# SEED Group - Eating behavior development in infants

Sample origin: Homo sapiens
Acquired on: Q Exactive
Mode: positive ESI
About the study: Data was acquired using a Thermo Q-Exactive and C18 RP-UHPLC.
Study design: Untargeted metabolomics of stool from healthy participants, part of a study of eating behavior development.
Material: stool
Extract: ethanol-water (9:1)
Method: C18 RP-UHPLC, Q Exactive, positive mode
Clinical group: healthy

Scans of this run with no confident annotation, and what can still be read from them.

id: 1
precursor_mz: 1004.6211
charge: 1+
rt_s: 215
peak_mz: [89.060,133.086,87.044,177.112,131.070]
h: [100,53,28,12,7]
annotation: ["C4H9O2+ (piece *CCOCCO)",null,"C4H7O2+","C8H17O4+ (piece *CCOCCOCCOCCO)","C6H11O3+"]
Likely OCCOCCOCCOCCOCCOCCOCCOCCOCCOCCOCCOCCOCCOCCOCCOCCOCCOCCOCCOCCOCCOCCO (C44H90O23, [M+NH4]+). Likely class: Organooxygen compounds. Confidence 0.75.
Candidates for C44H90O23 [M+NH4]+, with the chance of each: 0.75 OCCOCCOCCOCCOCCOCCOCCOCCOCCOCCOCCOCCOCCOCCOCCOCCOCCOCCOCCOCCOCCOCCO | 0.25 not listed

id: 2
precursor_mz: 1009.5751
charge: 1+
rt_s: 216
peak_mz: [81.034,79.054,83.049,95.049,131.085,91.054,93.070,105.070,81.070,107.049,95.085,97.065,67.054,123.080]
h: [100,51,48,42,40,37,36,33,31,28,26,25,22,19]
annotation: ["C5H5O+","C6H7+","C5H7O+","C6H7O+","C10H11+","C7H7+","C7H9+","C8H9+","C6H9+","C7H7O+","C7H11+","C6H9O+","C5H7+","C8H11O+"]
Likely OCCOCCOCCOCCOCCOCCOCCOCCOCCOCCOCCOCCOCCOCCOCCOCCOCCOCCOCCOCCOCCOCCO (C44H90O23, [M+Na]+). Likely class: Organooxygen compounds. Another ion of the same compound would help confirm this. Confidence 0.70.

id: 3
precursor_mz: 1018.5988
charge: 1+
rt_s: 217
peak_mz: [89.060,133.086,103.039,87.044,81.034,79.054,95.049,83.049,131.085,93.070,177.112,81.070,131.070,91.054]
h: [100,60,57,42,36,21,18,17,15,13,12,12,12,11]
Small ions: 131.085 C10H11+, 131.070 C6H11O3+, 103.039 C4H7O3+, 95.049 C6H7O+, 93.070 C7H9+, 91.054 C7H7+, 89.060 C4H9O2+, 87.044 C4H7O2+, 83.049 C5H7O+, 81.070 C6H9+, 81.034 C5H5O+, 79.054 C6H7+. Often a marker: 89.060 (polyethylene glycol unit); isomers are possible.

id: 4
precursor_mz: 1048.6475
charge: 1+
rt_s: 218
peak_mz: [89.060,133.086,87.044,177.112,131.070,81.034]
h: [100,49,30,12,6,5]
annotation: ["C4H9O2+",null,"C4H7O2+","C8H17O4+","C6H11O3+","C5H5O+"]
[M+NH4]+ of C46H94O24; best candidate, uncertain: OCCOCCOCCOCCOCCOCCOCCOCCOCCOCCOCCOCCOCCOCCOCCOCCOCCOCCOCCOCCOCCOCCOCCO. A better scan would help confirm this. Confidence 0.61.
Candidates for C46H94O24 [M+NH4]+, with the chance of each: 0.61 OCCOCCOCCOCCOCCOCCOCCOCCOCCOCCOCCOCCOCCOCCOCCOCCOCCOCCOCCOCCOCCOCCOCCO | 0.39 not listed

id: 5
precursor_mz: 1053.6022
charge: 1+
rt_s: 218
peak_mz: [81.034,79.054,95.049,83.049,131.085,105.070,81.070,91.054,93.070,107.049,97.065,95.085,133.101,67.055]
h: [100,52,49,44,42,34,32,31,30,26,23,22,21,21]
annotation: ["C5H5O+","C6H7+","C6H7O+","C5H7O+","C10H11+","C8H9+","C6H9+","C7H7+","C7H9+","C7H7O+","C6H9O+","C7H11+",null,"C5H7+"]
[M+Na]+ of C46H94O24; best candidate, uncertain: OCCOCCOCCOCCOCCOCCOCCOCCOCCOCCOCCOCCOCCOCCOCCOCCOCCOCCOCCOCCOCCOCCOCCO. Another ion of the same compound would help confirm this. Confidence 0.60.

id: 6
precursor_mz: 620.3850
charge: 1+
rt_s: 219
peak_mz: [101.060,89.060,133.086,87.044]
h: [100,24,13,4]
annotation: ["C5H9O2+","C4H9O2+",null,"C4H7O2+"]
[M+NH4]+ of C27H54O14; best candidate, uncertain: CCOC(=O)CCOCCOCCOCCOCCOCCOCCOCCOCCOCCOCCOCCO. Confidence 0.52.
Candidates for C27H54O14 [M+NH4]+, with the chance of each: 0.52 CCOC(=O)CCOCCOCCOCCOCCOCCOCCOCCOCCOCCOCCOCCO | 0.03 CCC(=O)OCCOCCOCCOCCOCCOCCOCCOCCOCCOCCOCCOCCO (in silico) | 0.45 not listed

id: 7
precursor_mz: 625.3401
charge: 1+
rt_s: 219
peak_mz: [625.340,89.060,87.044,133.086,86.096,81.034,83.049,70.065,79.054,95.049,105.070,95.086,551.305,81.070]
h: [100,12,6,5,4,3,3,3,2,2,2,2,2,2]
Small ions: 105.070 C8H9+, 95.086 C7H11+, 95.049 C6H7O+, 89.060 C4H9O2+, 87.044 C4H7O2+, 86.096 C5H12N+, 83.049 C5H7O+, 81.070 C6H9+, 81.034 C5H5O+, 79.054 C6H7+, 70.065 C4H8N+. Often a marker: 89.060 (polyethylene glycol unit), 86.096 (leucine or isoleucine immonium), 70.065 (proline immonium); isomers are possible.

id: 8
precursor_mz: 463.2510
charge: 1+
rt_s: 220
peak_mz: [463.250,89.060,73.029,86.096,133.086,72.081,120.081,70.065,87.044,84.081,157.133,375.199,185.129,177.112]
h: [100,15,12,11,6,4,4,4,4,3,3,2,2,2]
Small ions: 120.081 C8H10N+, 89.060 C4H9O2+, 87.044 C4H7O2+, 86.096 C5H12N+, 84.081 C5H10N+, 73.029 C3H5O2+, 72.081 C4H10N+, 70.065 C4H8N+. Often a marker: 120.081 (phenylalanine immonium), 89.060 (polyethylene glycol unit), 86.096 (leucine or isoleucine immonium); isomers are possible.

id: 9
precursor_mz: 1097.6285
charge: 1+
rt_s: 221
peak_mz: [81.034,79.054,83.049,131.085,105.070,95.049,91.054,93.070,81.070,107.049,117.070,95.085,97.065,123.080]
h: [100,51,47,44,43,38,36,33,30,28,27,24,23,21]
annotation: ["C5H5O+","C6H7+","C5H7O+","C10H11+","C8H9+","C6H7O+","C7H7+","C7H9+","C6H9+","C7H7O+","C9H9+","C7H11+","C6H9O+","C8H11O+"]
[M+Na]+ of C48H98O25; best candidate, uncertain: OCCOCCOCCOCCOCCOCCOCCOCCOCCOCCOCCOCCOCCOCCOCCOCCOCCOCCOCCOCCOCCOCCOCCOCCO. Another ion of the same compound would help confirm this. Confidence 0.65.

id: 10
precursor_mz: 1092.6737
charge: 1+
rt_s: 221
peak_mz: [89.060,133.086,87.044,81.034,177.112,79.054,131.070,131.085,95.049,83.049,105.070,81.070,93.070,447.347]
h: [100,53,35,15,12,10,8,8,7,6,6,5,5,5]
annotation: ["C4H9O2+",null,"C4H7O2+","C5H5O+","C8H17O4+","C6H7+","C6H11O3+","C10H11+","C6H7O+","C5H7O+","C8H9+","C6H9+","C7H9+","C28H47O4+"]
[M+NH4]+ of C48H98O25; best candidate, uncertain: OCCOCCOCCOCCOCCOCCOCCOCCOCCOCCOCCOCCOCCOCCOCCOCCOCCOCCOCCOCCOCCOCCOCCOCCO. A better scan would help confirm this. Confidence 0.65.
Candidates for C48H98O25 [M+NH4]+, with the chance of each: 0.65 OCCOCCOCCOCCOCCOCCOCCOCCOCCOCCOCCOCCOCCOCCOCCOCCOCCOCCOCCOCCOCCOCCOCCOCCO | 0.35 not listed

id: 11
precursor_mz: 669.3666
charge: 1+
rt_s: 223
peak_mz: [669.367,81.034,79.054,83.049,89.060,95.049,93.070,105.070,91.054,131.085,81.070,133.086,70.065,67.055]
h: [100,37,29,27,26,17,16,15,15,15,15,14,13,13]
Small ions: 131.085 C10H11+, 105.070 C8H9+, 95.049 C6H7O+, 93.070 C7H9+, 91.054 C7H7+, 89.060 C4H9O2+, 83.049 C5H7O+, 81.070 C6H9+, 81.034 C5H5O+, 79.054 C6H7+, 70.065 C4H8N+, 67.055 C5H7+. Often a marker: 91.054 (benzyl or tropylium), 89.060 (polyethylene glycol unit), 70.065 (proline immonium); isomers are possible.

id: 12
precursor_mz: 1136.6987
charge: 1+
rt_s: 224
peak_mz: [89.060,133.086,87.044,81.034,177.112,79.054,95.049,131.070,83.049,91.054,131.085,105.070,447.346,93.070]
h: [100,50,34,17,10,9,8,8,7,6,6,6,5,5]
annotation: ["C4H9O2+",null,"C4H7O2+","C5H5O+","C8H17O4+","C6H7+","C6H7O+","C6H11O3+","C5H7O+","C7H7+","C10H11+","C8H9+","C28H47O4+","C7H9+"]
Tentative composition C50H106NO26+. Confidence 0.56.
Candidates for C50H102O26 [M+NH4]+, with the chance of each: 0.24 OCCOCCOCCOCCOCCOCCOCCOCCOCCOCCOCCOCCOCCOCCOCCOCCOCCOCCOCCOCCOCCOCCOCCOCCOCCO | 0.76 not listed

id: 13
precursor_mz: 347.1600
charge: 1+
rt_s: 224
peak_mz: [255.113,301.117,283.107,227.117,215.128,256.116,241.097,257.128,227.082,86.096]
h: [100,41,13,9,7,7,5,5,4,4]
annotation: ["C15H15N2O2+ loss of C3H8O3","C16H17N2O4+ loss of C2H6O","C16H15N2O3+ loss of C2H8O2","C14H15N2O+ loss of C4H8O4","C11H19O4+ loss of C7H4N2O",null,"C14H13N2O2+ loss of C4H10O3","C15H17N2O2+ loss of C3H6O3","C13H11N2O2+ loss of C5H12O3","C5H12N+"]
C18H23N2O5+; most likely C18H22N2O5 as [M+H]+. No structure assigned. Confidence 0.84.

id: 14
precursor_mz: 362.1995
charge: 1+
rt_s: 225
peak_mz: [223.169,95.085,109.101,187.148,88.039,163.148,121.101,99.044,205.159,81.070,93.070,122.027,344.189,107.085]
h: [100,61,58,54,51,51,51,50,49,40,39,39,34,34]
annotation: ["C14H23O2+ loss of C3H9NO3S","C7H11+","C8H13+","C14H19+ loss of C3H13NO5S","C3H6NO2+","C12H19+ loss of C5H13NO5S","C9H13+","C5H7O2+","C14H21O+ loss of C3H11NO4S","C6H9+","C7H9+","C3H8NO2S+","C17H30NO4S+ loss of H2O","C8H11+"]
C17H32NO5S+; most likely C17H31NO5S as [M+H]+. No structure assigned. Confidence 0.75.

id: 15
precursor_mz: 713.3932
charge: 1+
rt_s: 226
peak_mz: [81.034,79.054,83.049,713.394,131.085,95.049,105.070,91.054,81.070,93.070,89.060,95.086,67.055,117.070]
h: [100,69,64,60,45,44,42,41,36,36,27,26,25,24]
annotation: ["C5H5O+","C6H7+","C5H7O+","precursor","C10H11+","C6H7O+","C8H9+","C7H7+","C6H9+","C7H9+","C4H9O2+","C7H11+","C5H7+","C9H9+"]
C31H62NaO16+; most likely C31H62O16 as [M+Na]+. No structure assigned. Another ion of the same compound would help confirm this. Confidence 0.72.

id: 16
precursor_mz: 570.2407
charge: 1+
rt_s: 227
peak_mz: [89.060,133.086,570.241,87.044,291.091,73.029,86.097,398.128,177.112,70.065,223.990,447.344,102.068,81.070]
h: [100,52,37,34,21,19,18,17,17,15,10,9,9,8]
Small ions: 89.060 C4H9O2+, 87.044 C4H7O2+, 86.097 C5H12N+, 81.070 C6H9+, 73.029 C3H5O2+, 70.065 C4H8N+. Often a marker: 89.060 (polyethylene glycol unit), 86.097 (leucine or isoleucine immonium); isomers are possible.

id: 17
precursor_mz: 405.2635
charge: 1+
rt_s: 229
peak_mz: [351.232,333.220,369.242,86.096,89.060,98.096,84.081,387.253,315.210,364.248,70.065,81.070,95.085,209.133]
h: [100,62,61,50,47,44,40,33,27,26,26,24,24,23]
Precursor loses H2O to 387.253, 2 H2O to 369.242, 3 H2O to 351.232. Small ions: 98.096 C6H12N+, 95.085 C7H11+, 89.060 C4H9O2+, 86.096 C5H12N+, 84.081 C5H10N+, 81.070 C6H9+, 70.065 C4H8N+. Often a marker: 89.060 (polyethylene glycol unit), 86.096 (leucine or isoleucine immonium), 84.081 (lysine or pipecolate immonium); isomers are possible.

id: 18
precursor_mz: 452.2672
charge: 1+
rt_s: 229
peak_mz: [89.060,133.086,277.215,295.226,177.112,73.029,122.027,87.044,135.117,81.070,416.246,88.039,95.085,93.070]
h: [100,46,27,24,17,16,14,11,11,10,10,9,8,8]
annotation: ["C4H9O2+",null,"C18H29O2+ loss of C3H13NO5S","C18H31O3+ loss of C3H11NO4S","C8H17O4+","C3H5O2+","C3H8NO2S+","C4H7O2+","C10H15+","C6H9+","C21H38NO5S+ loss of 2 H2O","C3H6NO2+","C7H11+","C7H9+"]
C21H42NO7S+; most likely C21H41NO7S as [M+H]+. No structure assigned. A better scan would help confirm this. Confidence 0.72.

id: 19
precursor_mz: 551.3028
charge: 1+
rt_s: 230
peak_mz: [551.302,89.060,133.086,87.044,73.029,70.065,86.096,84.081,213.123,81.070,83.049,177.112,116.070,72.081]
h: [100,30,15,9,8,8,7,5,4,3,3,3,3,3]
Small ions: 116.070 C5H10NO2+, 89.060 C4H9O2+, 87.044 C4H7O2+, 86.096 C5H12N+, 84.081 C5H10N+, 83.049 C5H7O+, 81.070 C6H9+, 73.029 C3H5O2+, 72.081 C4H10N+, 70.065 C4H8N+. Often a marker: 89.060 (polyethylene glycol unit), 86.096 (leucine or isoleucine immonium), 84.081 (lysine or pipecolate immonium); isomers are possible.

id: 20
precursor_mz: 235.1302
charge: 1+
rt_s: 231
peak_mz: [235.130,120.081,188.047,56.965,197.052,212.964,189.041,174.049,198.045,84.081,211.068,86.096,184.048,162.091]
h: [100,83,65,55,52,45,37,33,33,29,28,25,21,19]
Small ions: 86.096 C5H12N+, 84.081 C5H10N+. Often a marker: 86.096 (leucine or isoleucine immonium), 84.081 (lysine or pipecolate immonium); isomers are possible.

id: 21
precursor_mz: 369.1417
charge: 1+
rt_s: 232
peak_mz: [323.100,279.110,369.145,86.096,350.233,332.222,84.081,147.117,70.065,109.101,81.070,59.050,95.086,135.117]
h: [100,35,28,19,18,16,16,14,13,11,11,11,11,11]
Formula candidates: C18H22N2NaO5+, score 0.08. Precursor loses C2H6O to 323.100. Small ions: 147.117 C11H15+, 135.117 C10H15+, 109.101 C8H13+, 95.086 C7H11+, 86.096 C5H12N+, 84.081 C5H10N+, 81.070 C6H9+, 70.065 C4H8N+, 59.050 C3H7O+. Often a marker: 86.096 (leucine or isoleucine immonium), 84.081 (lysine or pipecolate immonium); isomers are possible.

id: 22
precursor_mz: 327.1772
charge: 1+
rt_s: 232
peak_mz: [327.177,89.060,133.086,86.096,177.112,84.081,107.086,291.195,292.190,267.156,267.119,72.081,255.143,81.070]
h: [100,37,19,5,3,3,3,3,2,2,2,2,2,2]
Small ions: 107.086 C8H11+, 89.060 C4H9O2+, 86.096 C5H12N+, 84.081 C5H10N+, 81.070 C6H9+, 72.081 C4H10N+. Often a marker: 89.060 (polyethylene glycol unit); isomers are possible.

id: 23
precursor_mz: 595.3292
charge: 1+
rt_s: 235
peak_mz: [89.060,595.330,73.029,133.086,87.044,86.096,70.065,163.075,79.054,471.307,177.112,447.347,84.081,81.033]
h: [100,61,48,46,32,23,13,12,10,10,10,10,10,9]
Small ions: 89.060 C4H9O2+, 87.044 C4H7O2+, 86.096 C5H12N+, 84.081 C5H10N+, 81.033 C5H5O+, 79.054 C6H7+, 73.029 C3H5O2+, 70.065 C4H8N+. Often a marker: 89.060 (polyethylene glycol unit), 86.096 (leucine or isoleucine immonium); isomers are possible.

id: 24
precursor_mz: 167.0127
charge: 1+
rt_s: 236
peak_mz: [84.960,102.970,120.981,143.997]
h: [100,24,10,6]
Reads as inorganic or metal-containing ion. Confidence 0.80.

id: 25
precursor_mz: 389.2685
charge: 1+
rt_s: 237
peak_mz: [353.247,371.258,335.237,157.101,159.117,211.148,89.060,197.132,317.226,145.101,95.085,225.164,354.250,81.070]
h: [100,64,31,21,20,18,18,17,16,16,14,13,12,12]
annotation: ["C24H33O2+ loss of 2 H2O","C24H35O3+ loss of H2O","C24H31O+ loss of 3 H2O","C12H13+","C12H15+","C16H19+ loss of C8H18O4",null,"C15H17+ loss of C9H20O4","C24H29+ loss of H8O4","C11H13+","C7H11+","C17H21+ loss of C7H16O4",null,"C6H9+"]
Likely CC(CCC(=O)O)C1CCC2C3C(O)C(O)C4CC(O)CCC4(C)C3CC(O)C12C or a close isomer (C24H40O6, [M+H-2H2O]+). Likely class: Steroids and steroid derivatives. Confidence 0.83.
Candidates, with the chance of each: 0.11 3beta,7alpha,12alpha-Trihydroxychol-5-en-24-oic Acid, CC(CCC(=O)O)C1CCC2C3C(O)C=C4CC(O)CCC4(C)C3CC(O)C12C as [M+H-H2O]+ | 0.05 CC(CCC(=O)O)C1CCC2C3C(O)C(O)C4CC(O)CCC4(C)C3CC(O)C12C as [M+H-2H2O]+ | 0.04 CC(CCC(=O)O)C1CCC2C3C(=O)C(O)C4CC(O)CCC4(C)C3CCC12C as [M+H-H2O]+ | 0.80 not listed

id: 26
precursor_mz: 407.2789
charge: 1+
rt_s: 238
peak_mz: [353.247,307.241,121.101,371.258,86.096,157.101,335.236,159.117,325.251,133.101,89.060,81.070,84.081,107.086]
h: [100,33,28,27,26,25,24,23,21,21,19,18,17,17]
Precursor loses 2 H2O to 371.258, 3 H2O to 353.247. Small ions: 159.117 C12H15+, 157.101 C12H13+, 121.101 C9H13+, 107.086 C8H11+, 89.060 C4H9O2+, 86.096 C5H12N+, 84.081 C5H10N+, 81.070 C6H9+. Often a marker: 89.060 (polyethylene glycol unit), 86.096 (leucine or isoleucine immonium), 84.081 (lysine or pipecolate immonium); isomers are possible.

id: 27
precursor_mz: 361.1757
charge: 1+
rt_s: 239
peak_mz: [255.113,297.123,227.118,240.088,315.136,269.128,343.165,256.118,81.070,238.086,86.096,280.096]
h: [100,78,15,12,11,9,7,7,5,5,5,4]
annotation: ["C15H15N2O2+ loss of C4H10O3","C17H17N2O3+ loss of C2H8O2","C14H15N2O+ loss of C5H10O4","C14H12N2O2+•",null,"C16H17N2O2+ loss of C3H8O3","C19H23N2O4+ loss of H2O",null,"C6H9+",null,"C5H12N+","C17H14NO3+ loss of C2H11NO2"]
Tentative composition C19H25N2O5+. A better scan would help confirm this. Confidence 0.78.

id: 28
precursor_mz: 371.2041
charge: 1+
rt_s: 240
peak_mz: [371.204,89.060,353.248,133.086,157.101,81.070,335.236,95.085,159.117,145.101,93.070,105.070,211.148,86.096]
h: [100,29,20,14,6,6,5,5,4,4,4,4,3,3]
Small ions: 159.117 C12H15+, 157.101 C12H13+, 145.101 C11H13+, 105.070 C8H9+, 95.085 C7H11+, 93.070 C7H9+, 89.060 C4H9O2+, 86.096 C5H12N+, 81.070 C6H9+. Often a marker: 89.060 (polyethylene glycol unit); isomers are possible.

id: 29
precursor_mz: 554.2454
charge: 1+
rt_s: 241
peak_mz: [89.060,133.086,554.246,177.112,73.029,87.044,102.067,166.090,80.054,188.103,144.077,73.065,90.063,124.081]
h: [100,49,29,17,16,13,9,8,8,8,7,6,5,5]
Small ions: 89.060 C4H9O2+, 87.044 C4H7O2+, 73.065 C4H9O+, 73.029 C3H5O2+. Often a marker: 89.060 (polyethylene glycol unit); isomers are possible.
